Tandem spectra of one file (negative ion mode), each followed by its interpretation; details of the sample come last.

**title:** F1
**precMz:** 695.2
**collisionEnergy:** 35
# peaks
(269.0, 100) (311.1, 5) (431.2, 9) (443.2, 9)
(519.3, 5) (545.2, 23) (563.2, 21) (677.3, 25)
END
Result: Best ion formula, uncertain: C31H35O18-. Another ion of the same compound would help confirm this. The spectrum may be mixed. Observed at 43.9 min.

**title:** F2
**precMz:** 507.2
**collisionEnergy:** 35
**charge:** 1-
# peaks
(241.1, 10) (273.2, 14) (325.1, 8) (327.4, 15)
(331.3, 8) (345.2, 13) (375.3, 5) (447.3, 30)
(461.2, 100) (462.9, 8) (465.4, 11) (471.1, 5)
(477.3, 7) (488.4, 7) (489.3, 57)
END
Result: Best ion formula, uncertain: C22H35O13-. This scan alone may not settle the call. Observed at 43.7 min.

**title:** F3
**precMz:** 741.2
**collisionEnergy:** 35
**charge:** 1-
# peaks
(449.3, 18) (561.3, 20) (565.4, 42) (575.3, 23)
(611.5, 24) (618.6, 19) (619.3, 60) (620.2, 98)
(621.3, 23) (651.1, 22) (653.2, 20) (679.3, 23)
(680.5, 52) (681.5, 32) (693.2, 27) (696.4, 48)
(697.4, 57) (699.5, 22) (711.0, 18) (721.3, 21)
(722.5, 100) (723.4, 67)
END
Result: Best ion formula, uncertain: C32H37O20-. This scan alone may not settle the call. Observed at 43.9 min.

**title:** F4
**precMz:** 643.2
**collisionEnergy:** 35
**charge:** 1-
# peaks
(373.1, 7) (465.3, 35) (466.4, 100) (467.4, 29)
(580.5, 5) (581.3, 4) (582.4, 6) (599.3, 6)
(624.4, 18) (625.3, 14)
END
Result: Best ion formula, uncertain: C29H39O16-. This scan alone may not settle the call. Observed at 43.7 min.

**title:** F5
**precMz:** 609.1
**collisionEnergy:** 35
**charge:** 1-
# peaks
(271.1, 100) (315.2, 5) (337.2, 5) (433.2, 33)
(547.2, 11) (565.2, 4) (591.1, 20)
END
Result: The ion is C27H29O16-. This scan alone may not settle the call. Observed at 43.8 min.
Ranked candidates for C27H30O16 [M-H]-: 0.11 RUTIN, CC1OC(OCC2OC(Oc3c(-c4ccc(O)c(O)c4)oc4cc(O)cc(O)c4c3=O)C(O)C(O)C2O)C(O)C(O)C1O | 0.05 Shomaside A, COc1cc(C=CC(=O)OC(C(=O)O)C(O)(Cc2ccc(O)c(O)c2)C(=O)O)ccc1OC1OC(CO)C(O)C(O)C1O | 0.84 not listed

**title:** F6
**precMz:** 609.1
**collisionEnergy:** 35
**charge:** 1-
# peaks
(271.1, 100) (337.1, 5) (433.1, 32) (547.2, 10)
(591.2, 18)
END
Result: The ion is C27H29O16-. This scan alone may not settle the call. Observed at 43.9 min.
Ranked candidates for C27H30O16 [M-H]-: 0.11 RUTIN, CC1OC(OCC2OC(Oc3c(-c4ccc(O)c(O)c4)oc4cc(O)cc(O)c4c3=O)C(O)C(O)C2O)C(O)C(O)C1O | 0.05 Shomaside A, COc1cc(C=CC(=O)OC(C(=O)O)C(O)(Cc2ccc(O)c(O)c2)C(=O)O)ccc1OC1OC(CO)C(O)C(O)C1O | 0.84 not listed

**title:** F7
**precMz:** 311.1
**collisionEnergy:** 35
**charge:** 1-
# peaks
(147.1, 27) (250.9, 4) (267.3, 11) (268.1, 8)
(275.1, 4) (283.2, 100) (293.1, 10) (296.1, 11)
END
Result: Best ion formula, uncertain: C11H19O10-. The call may need more than this one scan. Observed at 44.2 min.

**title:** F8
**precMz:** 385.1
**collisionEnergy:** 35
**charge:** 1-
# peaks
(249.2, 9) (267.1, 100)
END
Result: Best ion formula, uncertain: C17H21O10-. This scan alone may not settle the call. Observed at 43.5 min.

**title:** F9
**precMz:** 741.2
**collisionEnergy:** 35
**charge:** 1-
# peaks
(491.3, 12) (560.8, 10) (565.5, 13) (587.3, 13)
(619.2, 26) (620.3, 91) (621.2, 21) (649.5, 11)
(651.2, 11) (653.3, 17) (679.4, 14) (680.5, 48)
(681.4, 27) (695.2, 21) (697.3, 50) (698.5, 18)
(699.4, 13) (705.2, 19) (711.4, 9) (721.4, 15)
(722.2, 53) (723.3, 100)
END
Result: Best ion formula, uncertain: C32H37O20-. This scan alone may not settle the call. Observed at 43.9 min.

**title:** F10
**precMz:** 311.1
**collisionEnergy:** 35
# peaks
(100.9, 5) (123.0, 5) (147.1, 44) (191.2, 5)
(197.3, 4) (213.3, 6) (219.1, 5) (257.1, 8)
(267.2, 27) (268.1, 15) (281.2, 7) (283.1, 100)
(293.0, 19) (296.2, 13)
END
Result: Best ion formula, uncertain: C11H19O10-. The call may need more than this one scan. The spectrum may be mixed. Observed at 44.2 min.

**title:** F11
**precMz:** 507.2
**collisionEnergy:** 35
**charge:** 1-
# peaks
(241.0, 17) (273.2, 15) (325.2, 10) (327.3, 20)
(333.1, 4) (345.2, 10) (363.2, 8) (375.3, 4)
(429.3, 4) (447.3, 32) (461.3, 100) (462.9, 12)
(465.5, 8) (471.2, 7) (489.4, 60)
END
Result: Best ion formula, uncertain: C22H35O13-. This scan alone may not settle the call. Observed at 43.8 min.

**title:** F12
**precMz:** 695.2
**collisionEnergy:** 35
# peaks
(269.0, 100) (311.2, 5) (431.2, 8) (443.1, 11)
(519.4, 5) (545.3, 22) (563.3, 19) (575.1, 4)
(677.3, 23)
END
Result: Best ion formula, uncertain: C31H35O18-. Another ion of the same compound would help confirm this. The spectrum may be mixed. Observed at 43.9 min.

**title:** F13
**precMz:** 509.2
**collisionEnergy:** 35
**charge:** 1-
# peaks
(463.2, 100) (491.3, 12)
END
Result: Best ion formula, uncertain: C22H37O13-. This scan alone may not settle the call. Observed at 44.0 min.

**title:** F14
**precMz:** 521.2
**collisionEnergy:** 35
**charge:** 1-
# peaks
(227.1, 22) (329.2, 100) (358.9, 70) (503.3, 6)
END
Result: [M-H]- of C26H34O11; a weak lead is Isolariciresinol 9-O-glucoside, COc1cc(C2c3cc(O)c(OC)cc3CC(COC3OC(CO)C(O)C(O)C3O)C2CO)ccc1O or something close to it. The call may need more than this one scan. Observed at 43.7 min.
Ranked candidates for C26H34O11 [M-H]-: 0.07 Isolariciresinol 9-O-glucoside, COc1cc(C2c3cc(O)c(OC)cc3CC(COC3OC(CO)C(O)C(O)C3O)C2CO)ccc1O | 0.04 Isolariciresinol 9'-O-glucoside, COc1cc(C2c3cc(O)c(OC)cc3CC(CO)C2COC2OC(CO)C(O)C(O)C2O)ccc1O | 0.89 not listed

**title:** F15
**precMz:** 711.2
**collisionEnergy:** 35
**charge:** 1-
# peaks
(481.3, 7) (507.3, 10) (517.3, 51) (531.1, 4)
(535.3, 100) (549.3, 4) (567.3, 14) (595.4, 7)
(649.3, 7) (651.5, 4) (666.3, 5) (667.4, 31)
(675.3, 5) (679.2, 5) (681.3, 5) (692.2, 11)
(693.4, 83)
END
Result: Best ion formula, uncertain: C32H39O18-. This scan alone may not settle the call. Observed at 44.3 min.

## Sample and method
Listed for the study as a whole: Petroselinum crispum, blank sample
MS platform: LTQ-FT (Thermo Fisher Scientific)
Sample: tissue: shoot; cultivar: Paramount; organism: Petroselinum crispum; treatment: greenhouse grown, 15N labeled
Data set: LC-MS analysis of parsley
